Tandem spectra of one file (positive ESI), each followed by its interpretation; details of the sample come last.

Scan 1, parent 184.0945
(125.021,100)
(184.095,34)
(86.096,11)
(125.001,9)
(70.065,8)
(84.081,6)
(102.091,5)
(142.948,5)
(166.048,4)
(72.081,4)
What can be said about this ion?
Losses from the precursor: C3H9N to 125.021. [M+Na]+ of C7H15NO3; best candidate, uncertain: Carnitine, C[N+](C)(C)CC(O)CC(=O)O. Retention 0.3 min.
Possible structures for C7H16NO3 [M+Na]+ (probability): Carnitine, C[N+](C)(C)CC(O)CC(=O)O, p=0.62; something else, p=0.38

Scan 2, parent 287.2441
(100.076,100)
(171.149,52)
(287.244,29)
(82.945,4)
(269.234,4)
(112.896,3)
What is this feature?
Fragments: 171.149 C9H19N2O+, 100.076 C5H10NO+. [M+H]+ of C14H30N4O2; best candidate, uncertain: N1,N12-Diacetylspermine, CC(=O)NCCCNCCCCNCCCNC(C)=O. Retention 0.3 min.
Possible structures for C14H30N4O2 [M+H]+ (probability): N1,N12-Diacetylspermine, CC(=O)NCCCNCCCCNCCCNC(C)=O, p=0.65; something else, p=0.35

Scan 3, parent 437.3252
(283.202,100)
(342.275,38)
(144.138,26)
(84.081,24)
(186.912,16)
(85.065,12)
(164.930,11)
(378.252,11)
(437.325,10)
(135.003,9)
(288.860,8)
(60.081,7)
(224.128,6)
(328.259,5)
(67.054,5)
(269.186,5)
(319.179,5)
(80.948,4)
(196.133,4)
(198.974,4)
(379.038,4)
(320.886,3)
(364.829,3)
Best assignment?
Losses from the precursor: C3H9N to 378.252. Small ions: 144.138 C8H18NO+, 85.065 C5H9O+, 84.081 C5H10N+, 67.054 C5H7+, 60.081 C3H10N+. Retention 0.3 min.

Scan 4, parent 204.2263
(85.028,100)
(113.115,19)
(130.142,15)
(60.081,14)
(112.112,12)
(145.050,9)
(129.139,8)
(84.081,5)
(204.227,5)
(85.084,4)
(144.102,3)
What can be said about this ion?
Composition C10H27N4+; not identified further. What was isolated is the M+1 isotope of that ion. Retention 0.3 min.

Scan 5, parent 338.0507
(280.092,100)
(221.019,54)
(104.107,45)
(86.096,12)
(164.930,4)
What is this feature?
Small ions: 104.107 C5H14NO+, 86.096 C5H12N+. Retention 0.4 min.

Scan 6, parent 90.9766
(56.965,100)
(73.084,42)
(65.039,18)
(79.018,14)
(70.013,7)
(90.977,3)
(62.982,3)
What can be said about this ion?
Unassigned. Retention 0.4 min.

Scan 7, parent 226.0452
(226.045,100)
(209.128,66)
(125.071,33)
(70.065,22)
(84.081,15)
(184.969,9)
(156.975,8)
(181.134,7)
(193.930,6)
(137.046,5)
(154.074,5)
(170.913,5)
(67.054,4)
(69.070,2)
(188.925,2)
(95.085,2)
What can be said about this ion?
Not annotated. Retention 0.4 min.

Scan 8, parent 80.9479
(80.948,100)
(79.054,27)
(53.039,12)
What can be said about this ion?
No annotation. Retention 0.5 min.

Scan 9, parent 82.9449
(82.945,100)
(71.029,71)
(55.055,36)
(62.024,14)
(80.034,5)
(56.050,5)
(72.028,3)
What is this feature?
Unassigned. Retention 0.5 min.

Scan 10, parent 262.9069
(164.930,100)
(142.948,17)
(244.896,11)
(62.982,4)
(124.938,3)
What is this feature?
Reads as inorganic or metal-containing ion. Retention 0.5 min.

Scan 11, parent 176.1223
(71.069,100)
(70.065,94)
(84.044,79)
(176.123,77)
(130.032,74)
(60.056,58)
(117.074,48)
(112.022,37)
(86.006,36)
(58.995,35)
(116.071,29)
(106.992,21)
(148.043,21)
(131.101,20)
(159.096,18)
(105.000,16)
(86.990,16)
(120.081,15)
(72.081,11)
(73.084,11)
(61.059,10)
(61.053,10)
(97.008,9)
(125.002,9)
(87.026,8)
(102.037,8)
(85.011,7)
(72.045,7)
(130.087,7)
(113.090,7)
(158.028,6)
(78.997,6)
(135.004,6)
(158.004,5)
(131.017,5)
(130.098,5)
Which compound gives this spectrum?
Losses from the precursor: NH3 to 159.096, CH3NO to 131.101. Composition C6H15N4O2+; not identified further. What was isolated is the M+1 isotope of that ion. Retention 0.5 min.

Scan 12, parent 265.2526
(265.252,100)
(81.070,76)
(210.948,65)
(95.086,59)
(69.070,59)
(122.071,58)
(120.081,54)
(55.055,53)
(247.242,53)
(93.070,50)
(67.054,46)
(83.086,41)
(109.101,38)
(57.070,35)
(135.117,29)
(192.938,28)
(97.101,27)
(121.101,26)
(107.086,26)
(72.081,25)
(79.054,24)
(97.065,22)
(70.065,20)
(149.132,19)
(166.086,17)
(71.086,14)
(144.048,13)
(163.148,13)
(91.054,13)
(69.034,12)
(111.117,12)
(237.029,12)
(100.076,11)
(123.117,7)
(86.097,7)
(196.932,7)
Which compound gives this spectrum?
Losses from the precursor: H2O to 247.242. Small ions: 95.086 C7H11+, 93.070 C7H9+, 81.070 C6H9+, 69.070 C5H9+, 55.055 C4H7+. Retention 0.6 min.

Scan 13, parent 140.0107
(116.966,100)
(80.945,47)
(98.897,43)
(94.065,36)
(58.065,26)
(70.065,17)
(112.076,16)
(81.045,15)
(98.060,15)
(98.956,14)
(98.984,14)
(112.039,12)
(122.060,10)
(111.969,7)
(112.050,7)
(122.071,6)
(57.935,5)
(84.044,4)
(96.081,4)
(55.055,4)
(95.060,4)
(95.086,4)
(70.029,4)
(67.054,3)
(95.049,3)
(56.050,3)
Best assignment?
Best ion formula, uncertain: C2H7NO4P+. Some main peaks are unassigned, so the spectrum may be mixed. Retention 0.6 min.

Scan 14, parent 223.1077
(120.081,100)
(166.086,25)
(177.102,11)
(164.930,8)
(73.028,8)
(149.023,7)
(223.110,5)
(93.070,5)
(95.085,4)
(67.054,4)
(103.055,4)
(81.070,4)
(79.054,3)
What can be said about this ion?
Losses from the precursor: CH2O2 to 177.102. [M+H]+ of C11H14N2O3; probably Glycyl-phenylalanine, NCC(=O)NC(Cc1ccccc1)C(=O)O or a near isomer. Likely class: Carboxylic acids and derivatives. Retention 0.6 min.
Possible structures for C11H14N2O3 [M+H]+ (probability): Glycyl-phenylalanine, NCC(=O)NC(Cc1ccccc1)C(=O)O, p=0.88; something else, p=0.12

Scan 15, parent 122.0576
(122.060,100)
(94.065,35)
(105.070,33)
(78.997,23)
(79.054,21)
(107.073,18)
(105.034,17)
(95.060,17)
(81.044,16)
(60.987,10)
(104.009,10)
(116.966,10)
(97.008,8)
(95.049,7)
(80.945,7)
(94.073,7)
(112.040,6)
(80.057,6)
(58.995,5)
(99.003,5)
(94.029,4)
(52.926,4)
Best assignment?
Assigned ions: 105.034 C7H5O+, 95.049 C6H7O+, 94.065 C6H8N+, 79.054 C6H7+. Likely formula C7H7NO ([M+H]+, ion C7H8NO+). Retention 0.8 min.

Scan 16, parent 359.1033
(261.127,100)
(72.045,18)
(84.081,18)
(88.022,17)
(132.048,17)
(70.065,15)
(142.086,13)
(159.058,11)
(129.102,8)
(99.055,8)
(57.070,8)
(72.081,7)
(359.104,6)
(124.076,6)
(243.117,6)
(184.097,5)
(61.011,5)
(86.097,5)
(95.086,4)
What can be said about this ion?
Losses from the precursor: H3PO4 to 261.127. Fragment formulas: 261.127 C11H21N2O3S+, 88.022 C3H6NS+, 84.081 C5H10N+, 72.045 C3H6NO+. [M+H]+ of C11H23N2O7PS, probably Phosphopantetheine, CC(C)(COP(=O)(O)O)C(O)C(=O)NCCC(=O)NCCS. Retention 0.8 min.
Possible structures for C11H23N2O7PS [M+H]+ (probability): Phosphopantetheine, CC(C)(COP(=O)(O)O)C(O)C(=O)NCCC(=O)NCCS, p=0.79; something else, p=0.21

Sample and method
Sample origin: Mus musculus
Instrument: Q Exactive
Preparation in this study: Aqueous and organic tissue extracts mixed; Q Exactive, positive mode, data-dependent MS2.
Extract: aqueous and organic extracts mixed
Material: oesophagus tissue
Method: Q Exactive, positive mode, ddMS2
Title: Mice GIMap Oesophagus Positive
Accession: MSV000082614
